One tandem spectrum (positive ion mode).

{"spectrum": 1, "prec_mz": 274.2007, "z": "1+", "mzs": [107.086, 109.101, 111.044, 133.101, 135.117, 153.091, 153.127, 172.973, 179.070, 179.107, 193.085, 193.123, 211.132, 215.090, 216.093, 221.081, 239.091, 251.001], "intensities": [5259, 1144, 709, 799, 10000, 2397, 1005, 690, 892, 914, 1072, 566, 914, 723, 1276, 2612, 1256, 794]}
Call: Low-mass fragments fit 109.101 C8H13+. Retention time: 0.6 min.

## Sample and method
Listed for the study as a whole: Homo sapiens, Felis catus
Instrument: qExactive
Study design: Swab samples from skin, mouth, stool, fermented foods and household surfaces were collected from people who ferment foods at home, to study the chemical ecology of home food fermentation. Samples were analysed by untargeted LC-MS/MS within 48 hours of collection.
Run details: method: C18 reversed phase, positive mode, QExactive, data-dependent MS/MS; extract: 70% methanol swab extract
Data set: Fermentation Festival Samples GNPS
MassIVE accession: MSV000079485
